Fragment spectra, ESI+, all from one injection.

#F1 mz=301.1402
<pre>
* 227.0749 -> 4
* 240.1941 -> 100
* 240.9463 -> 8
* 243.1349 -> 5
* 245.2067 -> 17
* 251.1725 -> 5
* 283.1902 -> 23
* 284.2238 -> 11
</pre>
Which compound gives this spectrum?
Best ion formula, uncertain: C16H22NaO4+. A better scan would help confirm this. Much of the strong signal is not assigned to this ion. Retention time: 10.8 min.

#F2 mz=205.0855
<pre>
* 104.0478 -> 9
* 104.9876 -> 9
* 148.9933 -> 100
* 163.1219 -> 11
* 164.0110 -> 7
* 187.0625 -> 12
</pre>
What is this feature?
Best ion formula, uncertain: C12H13O3+. A better scan would help confirm this. Much of the strong signal is not assigned to this ion. Retention time: 11.2 min.

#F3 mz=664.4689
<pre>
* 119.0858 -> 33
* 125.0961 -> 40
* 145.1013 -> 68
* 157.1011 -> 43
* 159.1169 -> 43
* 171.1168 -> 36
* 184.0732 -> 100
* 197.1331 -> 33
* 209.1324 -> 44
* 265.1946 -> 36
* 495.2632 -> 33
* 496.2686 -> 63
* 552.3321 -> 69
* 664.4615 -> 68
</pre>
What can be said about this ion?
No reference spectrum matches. No confident formula. By mass alone: 171.1168 C13H15+, 159.1169 C12H15+, 157.1011 C12H13+, 145.1013 C11H13+, 125.0961 C8H13O+, 119.0858 C9H11+. Retention time: 10.6 min.

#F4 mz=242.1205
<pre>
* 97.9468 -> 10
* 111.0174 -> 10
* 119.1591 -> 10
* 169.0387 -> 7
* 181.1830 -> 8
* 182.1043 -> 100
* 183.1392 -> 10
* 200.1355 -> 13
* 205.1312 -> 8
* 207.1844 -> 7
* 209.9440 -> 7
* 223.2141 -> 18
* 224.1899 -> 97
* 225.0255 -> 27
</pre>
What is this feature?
Best ion formula, uncertain: C12H20NO2S+. A better scan would help confirm this. Much of the strong signal is not assigned to this ion. Retention time: 10.7 min.

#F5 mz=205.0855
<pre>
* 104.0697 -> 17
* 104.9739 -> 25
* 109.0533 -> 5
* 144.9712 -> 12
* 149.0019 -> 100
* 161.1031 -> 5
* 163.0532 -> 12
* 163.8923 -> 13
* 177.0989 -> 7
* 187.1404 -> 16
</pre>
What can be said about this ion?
Best ion formula, uncertain: C12H13O3+. A better scan would help confirm this. Much of the strong signal is not assigned to this ion. Retention time: 10.6 min.

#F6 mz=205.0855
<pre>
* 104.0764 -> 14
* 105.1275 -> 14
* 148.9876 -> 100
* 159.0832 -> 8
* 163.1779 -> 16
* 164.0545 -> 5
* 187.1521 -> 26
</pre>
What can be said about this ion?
Best ion formula, uncertain: C12H13O3+. A better scan would help confirm this. Much of the strong signal is not assigned to this ion. Retention time: 10.4 min.

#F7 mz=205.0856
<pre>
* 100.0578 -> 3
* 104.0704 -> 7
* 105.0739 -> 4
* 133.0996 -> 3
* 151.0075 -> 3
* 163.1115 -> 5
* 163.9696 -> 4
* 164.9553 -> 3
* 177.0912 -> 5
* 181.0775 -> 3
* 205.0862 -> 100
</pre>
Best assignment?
Best ion formula, uncertain: C12H13O3+. A better scan would help confirm this. Retention time: 10.2 min.

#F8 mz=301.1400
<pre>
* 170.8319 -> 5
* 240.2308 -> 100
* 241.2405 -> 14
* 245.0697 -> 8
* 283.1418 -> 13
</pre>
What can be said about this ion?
Composition C16H22NaO4+; not identified further. Another ion of the same compound would help confirm this. Much of the strong signal is not assigned to this ion. Retention time: 10.4 min.

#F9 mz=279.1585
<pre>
* 95.0852 -> 6 C7H11+
* 109.1010 -> 4 C8H13+
* 149.0232 -> 100 C8H5O3+
* 229.9236 -> 18
* 239.9216 -> 6
</pre>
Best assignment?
Ion C16H23O4+, likely [M+H]+ of C16H22O4; structure open. Class: Benzene and substituted derivatives. Retention time: 11.1 min.
Structure candidates for C16H22O4 [M+H]+, most likely first: 30% Dibutyl phthalate, CCCCOC(=O)c1ccccc1C(=O)OCCCC; 10% Diisobutyl phthalate, CC(C)COC(=O)c1ccccc1C(=O)OCC(C)C; 4% MEHP, CCCCC(CC)COC(=O)c1ccccc1C(=O)O; 56% none of these

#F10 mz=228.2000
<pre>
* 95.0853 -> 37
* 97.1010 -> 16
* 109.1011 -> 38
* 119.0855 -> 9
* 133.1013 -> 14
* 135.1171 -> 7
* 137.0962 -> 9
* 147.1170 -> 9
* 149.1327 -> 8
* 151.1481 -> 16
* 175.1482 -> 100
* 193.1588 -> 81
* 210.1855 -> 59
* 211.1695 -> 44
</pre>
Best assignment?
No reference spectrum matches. No confident formula. Retention time: 10.3 min.

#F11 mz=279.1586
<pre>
* 95.0853 -> 6 C7H11+
* 109.1011 -> 6 C8H13+
* 137.1324 -> 5 C10H17+
* 149.0232 -> 100 C8H5O3+
* 229.9237 -> 22
* 239.9216 -> 8
</pre>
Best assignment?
Ion C16H23O4+, likely [M+H]+ of C16H22O4; structure open. Class: Benzene and substituted derivatives. Retention time: 10.1 min.
Structure candidates for C16H22O4 [M+H]+, most likely first: 30% Dibutyl phthalate, CCCCOC(=O)c1ccccc1C(=O)OCCCC; 7% Diisobutyl phthalate, CC(C)COC(=O)c1ccccc1C(=O)OCC(C)C; 5% MEHP, CCCCC(CC)COC(=O)c1ccccc1C(=O)O; 58% none of these

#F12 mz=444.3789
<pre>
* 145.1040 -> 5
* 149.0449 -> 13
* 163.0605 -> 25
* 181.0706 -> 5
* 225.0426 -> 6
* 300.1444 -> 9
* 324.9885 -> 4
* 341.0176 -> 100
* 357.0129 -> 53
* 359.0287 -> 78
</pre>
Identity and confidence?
Reads as siloxane background ion. Retention time: 10.2 min.

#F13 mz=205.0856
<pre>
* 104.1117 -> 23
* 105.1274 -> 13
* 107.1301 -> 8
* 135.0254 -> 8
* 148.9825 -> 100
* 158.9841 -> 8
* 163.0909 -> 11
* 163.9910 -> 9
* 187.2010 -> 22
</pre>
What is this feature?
Best ion formula, uncertain: C12H13O3+. A better scan would help confirm this. Much of the strong signal is not assigned to this ion. Retention time: 10.3 min.

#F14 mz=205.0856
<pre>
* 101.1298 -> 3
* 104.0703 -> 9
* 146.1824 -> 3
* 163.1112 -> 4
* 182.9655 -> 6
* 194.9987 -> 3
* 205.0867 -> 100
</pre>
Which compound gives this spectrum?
Best ion formula, uncertain: C12H13O3+. A better scan would help confirm this. Retention time: 11.0 min.

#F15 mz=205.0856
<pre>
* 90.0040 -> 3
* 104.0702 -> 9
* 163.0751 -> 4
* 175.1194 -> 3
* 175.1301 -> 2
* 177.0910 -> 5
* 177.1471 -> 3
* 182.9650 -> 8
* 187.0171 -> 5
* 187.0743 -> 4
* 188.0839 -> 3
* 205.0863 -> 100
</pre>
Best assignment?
Best ion formula, uncertain: C12H13O3+. Retention time: 10.8 min.

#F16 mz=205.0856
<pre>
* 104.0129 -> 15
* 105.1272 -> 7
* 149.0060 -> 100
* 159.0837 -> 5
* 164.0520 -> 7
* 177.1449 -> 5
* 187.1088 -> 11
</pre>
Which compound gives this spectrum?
Best ion formula, uncertain: C12H13O3+. A better scan would help confirm this. Much of the strong signal is not assigned to this ion. Retention time: 9.9 min.

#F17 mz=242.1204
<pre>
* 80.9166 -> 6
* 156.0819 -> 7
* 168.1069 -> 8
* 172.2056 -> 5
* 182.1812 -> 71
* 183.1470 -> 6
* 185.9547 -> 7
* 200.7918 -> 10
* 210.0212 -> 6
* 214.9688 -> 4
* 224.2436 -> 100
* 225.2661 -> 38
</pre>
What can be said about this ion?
Best ion formula, uncertain: C12H20NO2S+. A better scan would help confirm this. Much of the strong signal is not assigned to this ion. Retention time: 10.3 min.

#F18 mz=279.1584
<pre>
* 95.0854 -> 6 C7H11+
* 109.1011 -> 4 C8H13+
* 149.0232 -> 100 C8H5O3+
* 229.9235 -> 15
* 239.9215 -> 6
</pre>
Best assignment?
Tentatively Dibutyl phthalate, CCCCOC(=O)c1ccccc1C(=O)OCCCC or a related isomer (C16H22O4, [M+H]+). Class: Benzene and substituted derivatives. Retention time: 11.0 min.
Structure candidates for C16H22O4 [M+H]+, most likely first: 50% Dibutyl phthalate, CCCCOC(=O)c1ccccc1C(=O)OCCCC; 7% Diisobutyl phthalate, CC(C)COC(=O)c1ccccc1C(=O)OCC(C)C; 5% MEHP, CCCCC(CC)COC(=O)c1ccccc1C(=O)O; 38% none of these

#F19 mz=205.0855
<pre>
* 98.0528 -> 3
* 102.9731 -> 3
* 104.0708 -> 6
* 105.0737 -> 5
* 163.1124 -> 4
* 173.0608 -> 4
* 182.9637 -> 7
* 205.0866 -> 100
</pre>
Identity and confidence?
Best ion formula, uncertain: C12H13O3+. A better scan would help confirm this. Retention time: 11.2 min.

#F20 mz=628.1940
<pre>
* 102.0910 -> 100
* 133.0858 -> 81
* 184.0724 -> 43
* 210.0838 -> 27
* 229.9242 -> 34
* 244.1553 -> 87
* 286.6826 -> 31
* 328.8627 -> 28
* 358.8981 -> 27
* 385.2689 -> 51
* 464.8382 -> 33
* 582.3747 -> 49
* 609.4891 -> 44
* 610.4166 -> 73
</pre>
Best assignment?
Reads as siloxane background ion. A better scan would help confirm this. Retention time: 10.1 min.

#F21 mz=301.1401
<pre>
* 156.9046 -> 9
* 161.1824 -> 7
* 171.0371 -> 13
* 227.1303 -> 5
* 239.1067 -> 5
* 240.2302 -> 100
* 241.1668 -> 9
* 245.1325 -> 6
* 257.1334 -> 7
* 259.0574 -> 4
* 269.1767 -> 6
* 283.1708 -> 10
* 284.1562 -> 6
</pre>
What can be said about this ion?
Composition C16H22NaO4+; not identified further. Another ion of the same compound would help confirm this. Much of the strong signal is not assigned to this ion. Retention time: 10.2 min.

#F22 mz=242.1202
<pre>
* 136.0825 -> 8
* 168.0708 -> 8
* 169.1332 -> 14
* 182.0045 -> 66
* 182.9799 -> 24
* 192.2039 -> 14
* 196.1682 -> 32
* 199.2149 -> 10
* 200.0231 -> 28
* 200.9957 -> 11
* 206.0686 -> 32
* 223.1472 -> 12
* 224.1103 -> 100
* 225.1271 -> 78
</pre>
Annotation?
Best ion formula, uncertain: C12H20NO2S+. Much of the strong signal is not assigned to this ion. Retention time: 9.9 min.

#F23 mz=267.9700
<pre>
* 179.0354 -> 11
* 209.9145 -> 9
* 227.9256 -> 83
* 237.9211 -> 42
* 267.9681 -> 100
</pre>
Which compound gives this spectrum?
Reads as inorganic or metal-containing ion. Retention time: 10.7 min.

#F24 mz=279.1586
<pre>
* 95.0856 -> 5 C7H11+
* 149.0233 -> 100 C8H5O3+
* 229.9239 -> 9
* 239.9212 -> 5
</pre>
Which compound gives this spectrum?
Tentatively Dibutyl phthalate, CCCCOC(=O)c1ccccc1C(=O)OCCCC or a related isomer (C16H22O4, [M+H]+). Retention time: 10.6 min.
Structure candidates for C16H22O4 [M+H]+, most likely first: 51% Dibutyl phthalate, CCCCOC(=O)c1ccccc1C(=O)OCCCC; 7% Diisobutyl phthalate, CC(C)COC(=O)c1ccccc1C(=O)OCC(C)C; 5% MEHP, CCCCC(CC)COC(=O)c1ccccc1C(=O)O; 37% none of these

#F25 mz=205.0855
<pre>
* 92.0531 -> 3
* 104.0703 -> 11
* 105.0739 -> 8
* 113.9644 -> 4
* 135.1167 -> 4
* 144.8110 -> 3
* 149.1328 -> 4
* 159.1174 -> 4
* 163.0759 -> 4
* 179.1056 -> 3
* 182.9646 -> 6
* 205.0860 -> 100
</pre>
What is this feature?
Best ion formula, uncertain: C12H13O3+. A better scan would help confirm this. Retention time: 10.4 min.

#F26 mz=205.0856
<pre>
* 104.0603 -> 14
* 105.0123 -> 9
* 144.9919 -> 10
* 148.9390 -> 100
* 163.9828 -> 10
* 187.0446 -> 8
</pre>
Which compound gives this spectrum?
Best ion formula, uncertain: C12H13O3+. A better scan would help confirm this. Much of the strong signal is not assigned to this ion. Retention time: 10.8 min.

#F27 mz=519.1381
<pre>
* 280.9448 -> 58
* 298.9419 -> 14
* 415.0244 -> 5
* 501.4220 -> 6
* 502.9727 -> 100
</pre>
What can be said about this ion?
Reads as siloxane background ion. A better scan would help confirm this. Retention time: 11.0 min.

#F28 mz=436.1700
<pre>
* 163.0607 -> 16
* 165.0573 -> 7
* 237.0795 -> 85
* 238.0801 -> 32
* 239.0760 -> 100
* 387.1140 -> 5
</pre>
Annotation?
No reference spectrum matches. Tentative formulas, best first: C16H32NNaO9P+ (86% of fragment height). Retention time: 10.0 min.

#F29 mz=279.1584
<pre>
* 95.0852 -> 6 C7H11+
* 109.1013 -> 4 C8H13+
* 137.1324 -> 4 C10H17+
* 149.0232 -> 100 C8H5O3+
* 229.9237 -> 23
* 239.9214 -> 9
</pre>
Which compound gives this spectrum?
Ion C16H23O4+, likely [M+H]+ of C16H22O4; structure open. Class: Benzene and substituted derivatives. Retention time: 9.9 min.
Structure candidates for C16H22O4 [M+H]+, most likely first: 30% Dibutyl phthalate, CCCCOC(=O)c1ccccc1C(=O)OCCCC; 7% Diisobutyl phthalate, CC(C)COC(=O)c1ccccc1C(=O)OCC(C)C; 5% MEHP, CCCCC(CC)COC(=O)c1ccccc1C(=O)O; 58% none of these

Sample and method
Organism or sample type: Homo sapiens
Instrument: LTQ Velos ETD
Run details: method: LC-MS/MS lipidomics, positive mode; material: blood plasma; clinical group: undiagnosed disease network participant (proband or relative)
Study: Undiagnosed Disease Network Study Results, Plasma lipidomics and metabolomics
